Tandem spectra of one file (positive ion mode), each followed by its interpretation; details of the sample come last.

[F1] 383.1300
{"data": [[383.132,100,"precursor"],[115.039,39,"C5H7O3+"],[140.068,32],[97.028,30,"C5H5O2+"],[157.050,20,"C7H9O4+"],[175.060,12,"C7H11O5+"],[104.107,9],[252.071,9],[85.028,7,"C4H5O2+"],[163.817,6],[127.039,6,"C6H7O3+"],[127.075,5,"C7H11O2+"],[200.152,5]]}
Tentative composition C16H24NaO9+. A better scan would help confirm this. It comes off at 0.5 min.

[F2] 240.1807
{"data": [[195.123,100,"C8H19O5+ (C2H7N lost)"],[89.060,56,"C4H9O2+"],[133.086,32],[196.126,10],[179.068,7],[177.112,6,"C8H17O4+ (C2H9NO lost)"],[107.070,6,"C4H11O3+ from *OCCOCCO"],[151.097,6,"C6H15O4+ from *OCCOCCOCCO"],[105.034,5],[163.075,4],[90.063,3],[59.050,2],[134.090,2],[223.059,2],[99.044,2],[223.095,1],[87.044,1],[95.049,1],[137.060,1],[240.181,1,"precursor"]]}
[M+NH4]+ of C10H22O5, probably 3,6,9,12-Tetraoxatetradecan-1-ol, CCOCCOCCOCCOCCO. Class: Organooxygen compounds. It comes off at 0.5 min.
Chance of each structure for C10H22O5 [M+NH4]+: 3,6,9,12-Tetraoxatetradecan-1-ol, CCOCCOCCOCCOCCO: 0.73; other: 0.27

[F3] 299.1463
{"data": [[299.146,100,"precursor"],[167.070,6],[87.044,4,"C4H7O2+"],[191.035,3],[238.113,3],[85.029,3,"C4H5O2+"],[281.136,3,"C13H22NaO5+ (H2O lost)"],[163.038,1],[99.044,1,"C5H7O2+"],[95.049,1,"C6H7O+"],[177.057,1],[131.071,1,"C6H11O3+"],[281.101,1],[225.076,1],[97.029,1,"C5H5O2+"],[181.051,1],[123.044,1,"C7H7O2+"],[219.123,1,"C10H19O5+ (C3H5NaO lost)"],[127.039,1,"C6H7O3+"],[207.064,1],[81.070,1,"C6H9+"],[109.065,1,"C7H9O+"],[105.070,1,"C8H9+"],[165.055,1],[137.060,1,"C8H9O2+"],[126.055,1],[111.044,1,"C6H7O2+"],[193.050,1],[273.725,1],[89.060,1,"C4H9O2+"],[137.023,1,"C7H5O3+"],[97.065,1,"C6H9O+"],[71.049,1,"C4H7O+"],[282.065,1],[73.065,1,"C4H9O+"],[85.903,1]]}
Ion C13H24NaO6+, likely [M+Na]+ of C13H24O6; structure open. A better scan would help confirm this. It comes off at 0.5 min.

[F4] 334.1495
{"data": [[137.060,100,"C8H9O2+"],[149.060,19,"C9H9O2+"],[150.063,19],[163.039,12,"C9H7O3+"],[138.063,9],[123.044,8,"C7H7O2+"],[85.029,5,"C4H5O2+"],[167.070,4,"C9H11O3+"],[225.077,4,"C11H13O5+"],[215.089,3],[155.034,2],[171.065,2],[147.044,2],[139.040,2],[153.055,2],[151.039,1],[97.028,1],[118.086,1],[99.043,1],[275.111,1],[105.034,1],[127.039,1],[186.150,1]]}
Likely 2-Hydroxy-4-(2-hydroxyethyl)phenyl-beta-D-glucopyranoside, OCCc1ccc(OC2OC(CO)C(O)C(O)C2O)c(O)c1 or a close isomer (C14H20O8, [M+NH4]+). Class: Organooxygen compounds. It comes off at 0.5 min.

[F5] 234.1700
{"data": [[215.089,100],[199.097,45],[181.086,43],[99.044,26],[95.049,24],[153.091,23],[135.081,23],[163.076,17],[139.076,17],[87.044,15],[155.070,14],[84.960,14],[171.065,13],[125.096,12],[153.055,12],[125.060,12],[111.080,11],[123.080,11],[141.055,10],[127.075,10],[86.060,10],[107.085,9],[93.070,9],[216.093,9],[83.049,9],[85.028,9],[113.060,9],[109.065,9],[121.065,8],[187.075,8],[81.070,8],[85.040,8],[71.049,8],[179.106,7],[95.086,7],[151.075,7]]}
Ion C11H24NO4+, likely [M+NH4]+ of C11H20O4; structure open. It comes off at 0.5 min.

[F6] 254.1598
{"data": [[87.044,100,"C4H7O2+"],[209.102,88,"C8H17O6+ (C2H7N lost)"],[237.074,81],[163.096,57,"C7H15O4+ (C3H9NO2 lost)"],[165.089,55],[99.044,51,"C5H7O2+"],[83.049,44,"C5H7O+"],[95.049,41,"C6H7O+"],[230.995,38],[81.070,38,"C6H9+"],[162.091,37],[71.049,37,"C4H7O+"],[123.044,36,"C7H7O2+"],[69.070,35,"C5H9+"],[177.091,33],[149.060,33],[149.095,33],[125.097,31],[97.065,20,"C6H9O+"],[57.070,20,"C4H9+"],[137.060,19,"C8H9O2+"],[71.086,19,"C5H11+"],[161.060,19],[85.065,19,"C5H9O+"],[209.081,18],[107.086,18,"C8H11+"],[109.065,18,"C7H9O+"],[195.101,17],[67.055,17,"C5H7+"],[167.070,17],[207.065,16],[123.081,16],[93.070,16,"C7H9+"],[143.107,15,"C8H15O2+"],[103.039,15,"C4H7O3+"],[208.097,15]]}
Tentative composition C10H24NO6+. It comes off at 0.6 min.

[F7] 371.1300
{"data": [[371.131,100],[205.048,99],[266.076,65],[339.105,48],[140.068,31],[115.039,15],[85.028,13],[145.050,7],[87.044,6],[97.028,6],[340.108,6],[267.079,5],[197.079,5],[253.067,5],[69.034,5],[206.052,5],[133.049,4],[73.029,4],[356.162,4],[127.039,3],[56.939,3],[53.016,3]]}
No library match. No confident formula. Mass differences fit CH4O to 339.105. Small ions: 115.039 C5H7O3+, 87.044 C4H7O2+, 85.028 C4H5O2+. It comes off at 0.6 min.

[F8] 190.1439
{"data": [[125.060,100],[81.070,96,"C6H9+"],[167.977,58],[97.065,41,"C6H9O+ (C3H11NO2 lost)"],[87.044,37,"C4H7O2+"],[95.049,36,"C6H7O+ (C3H13NO2 lost)"],[139.982,34],[129.055,34],[83.049,33,"C5H7O+"],[79.054,30,"C6H7+"],[155.070,29],[113.060,27,"C6H9O2+ (C3H11NO lost)"],[111.081,26,"C7H11O+ (C2H9NO2 lost)"],[116.966,21],[101.060,21,"C5H9O2+ (C4H11NO lost)"],[111.044,20],[109.065,20,"C7H9O+ (C2H11NO2 lost)"],[171.065,19],[153.055,19],[99.044,19,"C5H7O2+ (C4H13NO lost)"],[85.029,18,"C4H5O2+"],[107.049,18],[59.050,17,"C3H7O+"],[69.034,16,"C4H5O+"],[93.070,16,"C7H9+ (C2H11NO3 lost)"],[127.075,15,"C7H11O2+ (C2H9NO lost)"],[143.070,15],[56.965,13],[85.065,12,"C5H9O+"],[126.063,12],[121.065,12],[55.055,11,"C4H7+"],[148.039,11],[97.028,11,"C5H5O2+ (C4H15NO lost)"],[146.060,11],[135.080,10]]}
Ion C9H20NO3+, likely [M+NH4]+ of C9H16O3; structure open. It comes off at 0.6 min.

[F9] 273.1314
{"data": [[273.131,100,"precursor"],[87.044,45,"C4H7O2+"],[153.055,17,"C8H9O3+"],[104.107,13],[199.095,13,"C8H16NaO4+ (C3H6O2 lost)"],[238.108,13],[95.049,12,"C6H7O+"],[125.060,12,"C7H9O2+"],[135.044,12,"C8H7O2+"],[131.071,11,"C6H11O3+"],[109.065,10,"C7H9O+"],[99.044,10,"C5H7O2+"],[83.049,10,"C5H7O+"],[85.029,10,"C4H5O2+"],[256.118,9],[221.081,6],[167.070,6,"C9H11O3+"],[255.121,5,"C11H20NaO5+ (H2O lost)"],[71.049,5,"C4H7O+"],[215.093,5],[81.070,4,"C6H9+"],[123.081,4],[84.960,4],[113.060,4,"C6H9O2+"],[193.084,4],[137.060,4,"C8H9O2+"],[255.086,4],[169.050,4],[201.044,4],[123.044,4,"C7H7O2+"],[170.057,4],[139.076,3,"C8H11O2+"],[173.096,3],[239.091,3],[97.065,3,"C6H9O+"],[151.076,3,"C9H11O2+"]]}
Tentative composition C11H22NaO6+. This ion alone may not settle the call. It comes off at 0.6 min.

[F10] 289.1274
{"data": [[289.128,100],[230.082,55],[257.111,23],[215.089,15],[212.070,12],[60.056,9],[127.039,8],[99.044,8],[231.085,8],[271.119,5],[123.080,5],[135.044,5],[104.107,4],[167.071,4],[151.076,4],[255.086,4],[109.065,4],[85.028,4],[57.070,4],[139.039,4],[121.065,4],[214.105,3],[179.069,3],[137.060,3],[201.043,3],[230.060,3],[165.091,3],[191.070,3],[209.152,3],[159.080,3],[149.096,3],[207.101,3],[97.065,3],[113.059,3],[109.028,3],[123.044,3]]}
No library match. No confident formula. Small ions: 104.107 C5H14NO+, 85.028 C4H5O2+, 57.070 C4H9+. It comes off at 0.6 min.

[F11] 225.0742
{"data": [[225.074,100,"precursor"],[163.097,10],[87.044,10,"C4H7O2+"],[207.138,9],[165.054,9,"C7H10NaO3+ (C2H4O2 lost)"],[207.101,9],[95.049,8,"C6H7O+"],[99.044,8,"C5H7O2+"],[123.081,7],[167.070,7,"C9H11O3+ (H3NaO2 lost)"],[179.071,6],[207.064,6,"C9H12NaO4+ (H2O lost)"],[81.070,6,"C6H9+"],[103.039,6,"C4H7O3+"],[89.060,6,"C4H9O2+"],[137.060,5,"C8H9O2+ (CH5NaO3 lost)"],[119.085,5],[155.975,5],[109.065,5,"C7H9O+"],[123.044,5,"C7H7O2+"],[209.102,4],[147.044,4,"C9H7O2+ (H7NaO3 lost)"],[165.091,4],[93.070,4,"C7H9+"],[121.065,4,"C8H9O+"],[208.098,4],[105.070,4,"C8H9+"],[137.096,4],[91.054,4,"C7H7+"],[180.066,4],[161.096,4],[151.075,4,"C9H11O2+ (H3NaO3 lost)"],[149.096,3],[189.091,3],[179.106,3],[95.085,2,"C7H11+"]]}
Ion C9H14NaO5+, likely [M+Na]+ of C9H14O5; structure open. A better scan would help confirm this. It comes off at 0.6 min.

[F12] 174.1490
{"data": [[174.149,100,"precursor"],[74.060,56,"C3H8NO+"],[115.075,33,"C6H11O2+ (C3H9N lost)"],[87.044,30,"C4H7O2+ (C5H13N lost)"],[99.044,22],[97.065,18,"C6H9O+ (C3H11NO lost)"],[127.075,16],[99.081,13,"C6H11O+ (C3H9NO lost)"],[157.050,13],[111.081,12,"C7H11O+ (C2H9NO lost)"],[109.065,11],[85.028,11,"C4H5O2+ (C5H15N lost)"],[71.049,11,"C4H7O+"],[156.138,11,"C9H18NO+ (H2O lost)"],[97.028,10],[81.070,10,"C6H9+ (C3H11NO2 lost)"],[85.065,9,"C5H9O+ (C4H11NO lost)"],[93.070,9,"C7H9+ (C2H11NO2 lost)"],[123.117,8],[139.075,8],[137.060,8],[155.107,7],[118.086,6,"C5H12NO2+ (C4H8 lost)"],[113.060,6],[155.070,6],[95.086,6,"C7H11+ (C2H9NO2 lost)"],[157.086,6],[95.049,6,"C6H7O+ (C3H13NO lost)"],[69.034,6,"C4H5O+"],[113.024,6],[69.070,5,"C5H9+"],[150.014,5],[57.034,5,"C3H5O+"],[59.050,5,"C3H7O+"],[83.049,5,"C5H7O+ (C4H13NO lost)"],[56.965,5]]}
[M+H]+ of C9H19NO2; best candidate, uncertain: CC1(C)CC(O)CC(C)(C)N1O. It comes off at 0.6 min.
Chance of each structure for C9H19NO2 [M+H]+: CC1(C)CC(O)CC(C)(C)N1O: 0.55; 3,3,7,7-tetramethyloxazepan-5-ol, CC1(C)CC(O)CC(C)(C)ON1: 0.03; other: 0.42

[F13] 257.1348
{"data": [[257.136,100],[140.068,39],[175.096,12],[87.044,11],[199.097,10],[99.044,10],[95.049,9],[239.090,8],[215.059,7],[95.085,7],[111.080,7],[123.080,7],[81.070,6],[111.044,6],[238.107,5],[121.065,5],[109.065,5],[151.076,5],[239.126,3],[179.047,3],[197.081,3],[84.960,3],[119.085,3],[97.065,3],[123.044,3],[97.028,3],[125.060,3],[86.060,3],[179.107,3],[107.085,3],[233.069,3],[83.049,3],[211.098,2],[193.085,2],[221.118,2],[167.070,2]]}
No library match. No confident formula. Small ions: 119.085 C9H11+, 107.085 C8H11+, 95.085 C7H11+, 87.044 C4H7O2+, 81.070 C6H9+. It comes off at 0.6 min.

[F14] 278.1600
{"data": [[259.115,100],[236.150,74,"C10H22NO5+ (C2H2O lost)"],[87.044,68,"C4H7O2+"],[86.060,61],[219.057,52],[89.060,41,"C4H9O2+"],[149.024,40,"C8H5O3+"],[123.044,39,"C7H7O2+"],[136.076,37],[116.071,36],[95.049,32,"C6H7O+"],[225.113,25,"C12H17O4+ (2 H2O + NH3 lost)"],[207.103,24,"C12H15O3+ (H9NO3 lost)"],[195.102,22,"C11H15O3+ (CH9NO3 lost)"],[85.040,22],[260.120,19],[131.071,19,"C6H11O3+"],[99.044,18,"C5H7O2+"],[195.122,16,"C8H19O5+ (C4H5NO lost)"],[97.065,16,"C6H9O+"],[165.092,15,"C10H13O2+"],[139.076,13,"C8H11O2+"],[179.107,13,"C11H15O2+ (CH9NO4 lost)"],[83.049,13,"C5H7O+"],[81.070,12,"C6H9+"],[113.060,12,"C6H9O2+"],[107.086,12,"C8H11+"],[123.081,12],[151.076,8,"C9H11O2+"],[133.086,8],[243.123,8,"C12H19O5+ (H2O + NH3 lost)"],[219.123,7,"C10H19O5+ (C2H5NO lost)"],[225.077,7],[109.065,7,"C7H9O+"],[215.092,7,"C10H15O5+ (C2H9NO lost)"],[127.076,6,"C7H11O2+"]]}
Composition C12H24NO6+; not identified further. A better scan would help confirm this. It comes off at 0.6 min.

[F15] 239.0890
{"data": [[239.089,100,"precursor"],[163.076,18,"C10H11O2+ (H5NaO3 lost)"],[105.034,17,"C7H5O+"],[179.068,11,"C8H12NaO3+ (C2H4O2 lost)"],[195.123,10],[59.050,9,"C3H7O+"],[89.060,7,"C4H9O2+"],[221.080,6,"C10H14NaO4+ (H2O lost)"],[189.044,4],[133.086,3],[87.044,3,"C4H7O2+"],[215.023,3],[95.049,3,"C6H7O+"],[150.055,2],[99.044,2,"C5H7O2+"],[109.065,2,"C7H9O+"],[125.060,2,"C7H9O2+"],[161.060,2,"C10H9O2+ (H7NaO3 lost)"],[171.033,2],[181.048,2,"C7H10NaO4+ (C3H6O lost)"],[180.072,2],[221.118,2],[111.044,2,"C6H7O2+"],[164.079,1],[155.070,1,"C8H11O3+ (C2H5NaO2 lost)"],[133.065,1,"C9H9O+"],[222.114,1],[95.086,1,"C7H11+"],[135.081,1],[97.065,1,"C6H9O+"],[111.080,1,"C7H11O+"],[81.070,1,"C6H9+"],[151.039,1,"C8H7O3+ (C2H9NaO2 lost)"],[175.111,1],[165.054,1,"C9H9O3+ (CH7NaO2 lost)"],[215.059,1]]}
Tentative composition C10H16NaO5+. A better scan would help confirm this. It comes off at 0.6 min.

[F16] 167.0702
{"data": [[167.070,100,"precursor"],[84.960,39],[121.065,29,"C8H9O+ (CH2O2 lost)"],[93.070,20,"C7H9+ (C2H2O3 lost)"],[149.060,16,"C9H9O2+ (H2O lost)"],[79.054,13,"C6H7+ (C3H4O3 lost)"],[107.049,12,"C7H7O+ (C2H4O2 lost)"],[125.060,11,"C7H9O2+ (C2H2O lost)"],[109.065,10,"C7H9O+ (C2H2O2 lost)"],[123.044,10,"C7H7O2+ (C2H4O lost)"],[107.086,10],[85.029,9,"C4H5O2+ (C5H6O lost)"],[102.970,9],[139.075,7,"C8H11O2+ (CO lost)"],[55.018,7,"C3H3O+"],[95.049,7,"C6H7O+ (C3H4O2 lost)"],[85.065,6,"C5H9O+ (C4H2O2 lost)"],[97.065,6,"C6H9O+ (C3H2O2 lost)"],[142.967,6],[91.054,6,"C7H7+ (C2H4O3 lost)"],[140.070,5],[121.101,5],[111.080,5,"C7H11O+ (C2O2 lost)"],[81.070,5,"C6H9+ (C3H2O3 lost)"],[149.096,4],[125.096,4],[126.055,4],[110.060,4],[56.965,4],[120.981,4],[123.080,4],[116.966,3],[101.023,3,"C4H5O3+ (C5H6 lost)"],[95.086,3,"C7H11+ (C2O3 lost)"],[122.068,3],[122.060,3]]}
Composition C9H11O3+; not identified further. It comes off at 0.6 min.

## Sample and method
Organism: Homo sapiens
Instrument: Q Exactive
This injection: time: day 3; extract: ethanol-water (9:1); method: C18 reverse phase, positive ESI, Q Exactive; material: colostrum
